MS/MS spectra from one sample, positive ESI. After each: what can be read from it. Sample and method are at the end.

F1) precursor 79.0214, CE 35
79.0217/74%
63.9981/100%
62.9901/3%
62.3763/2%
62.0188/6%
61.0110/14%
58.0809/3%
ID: Best structure, with high confidence: Dimethyl sulfoxide, C[S+](C)[O-] (C2H6OS, [M+H]+). Estimated probability 0.90. Elutes at 8.8 min.
Peaks: 61.0110: C2H5S+ (H2O lost); 79.0217: precursor
Structure candidates for C2H6OS [M+H]+, most likely first: Dimethyl sulfoxide, C[S+](C)[O-], p=0.90; other, p=0.10

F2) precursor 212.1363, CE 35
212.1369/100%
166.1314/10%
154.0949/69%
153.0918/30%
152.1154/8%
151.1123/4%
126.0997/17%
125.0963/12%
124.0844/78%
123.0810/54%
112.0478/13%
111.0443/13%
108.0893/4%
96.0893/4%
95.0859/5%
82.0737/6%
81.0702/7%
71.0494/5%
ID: The ion is C12H19O3+. What was isolated is the M+1 isotope of that ion. Elutes at 8.7 min.

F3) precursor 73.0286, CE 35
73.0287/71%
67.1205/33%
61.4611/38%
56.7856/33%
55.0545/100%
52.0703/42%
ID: The ion is C3H5O2+. May be an in-source fragment. Some main peaks are unassigned, so the spectrum may be mixed. Elutes at 8.8 min.

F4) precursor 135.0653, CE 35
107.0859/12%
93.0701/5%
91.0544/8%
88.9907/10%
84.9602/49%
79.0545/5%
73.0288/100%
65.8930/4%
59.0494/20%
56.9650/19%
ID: Likely formula C5H10O4 ([M+H]+, ion C5H11O4+). Estimated probability 0.86. The spectrum may be mixed. Elutes at 8.7 min.
Peaks: 59.0494: C3H7O+ (C2H4O3 lost); 73.0288: C3H5O2+ (C2H6O2 lost)

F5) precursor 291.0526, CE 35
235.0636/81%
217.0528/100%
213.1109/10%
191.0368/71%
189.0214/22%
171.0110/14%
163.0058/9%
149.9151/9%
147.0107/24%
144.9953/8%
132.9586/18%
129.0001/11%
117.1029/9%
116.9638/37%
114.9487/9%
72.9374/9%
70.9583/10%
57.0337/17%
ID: Precursor loses C2H2O3 to 217.0528, C6H10O5 to 129.0001. Fragments with one fitting formula: 57.0337 C3H5O+. Tentative formulas, best first: C5H16N4O6PS+, score 0.19. Elutes at 8.7 min.

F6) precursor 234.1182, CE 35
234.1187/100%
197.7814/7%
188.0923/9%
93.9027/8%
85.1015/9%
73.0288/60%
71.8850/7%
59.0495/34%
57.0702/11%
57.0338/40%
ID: Fragments with one fitting formula: 73.0288 C3H5O2+, 59.0495 C3H7O+, 57.0338 C3H5O+. Elutes at 8.7 min.

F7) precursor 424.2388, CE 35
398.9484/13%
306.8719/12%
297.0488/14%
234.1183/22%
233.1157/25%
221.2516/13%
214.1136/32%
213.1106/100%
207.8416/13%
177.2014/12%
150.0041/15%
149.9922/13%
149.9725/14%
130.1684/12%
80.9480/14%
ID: Best ion formula, uncertain: C21H36NaO7+. What was isolated is the M+1 isotope of that ion. Elutes at 8.8 min.

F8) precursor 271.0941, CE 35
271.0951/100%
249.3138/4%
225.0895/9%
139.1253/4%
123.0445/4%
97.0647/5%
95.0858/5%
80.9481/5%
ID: Best ion formula, uncertain: C14H16NaO4+. Estimated probability 0.71. Elutes at 8.8 min.
Peaks: 95.0858: C7H11+; 97.0647: C6H9O+; 123.0445: C7H7O2+; 225.0895: C13H14NaO2+ (CH2O2 lost); 271.0951: precursor
Structure candidates for C14H16O4 [M+Na]+, most likely first: COC(=O)C1(C)CCc2cc(OC)ccc2C1=O, p=0.17; butyl 1-oxo-3,4-dihydroisochromene-3-carboxylate, CCCCOC(=O)C1Cc2ccccc2C(=O)O1, p=0.05; COC(=O)C1(C)CCc2c(OC)cccc2C1=O, p=0.03; other, p=0.75

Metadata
Sample origin: Vibrio cholerae
Mass spectrometer: Thermo Fusion Orbitrap
Method: rp pos
Strain: N16961 background
Material: bacterial cells
Run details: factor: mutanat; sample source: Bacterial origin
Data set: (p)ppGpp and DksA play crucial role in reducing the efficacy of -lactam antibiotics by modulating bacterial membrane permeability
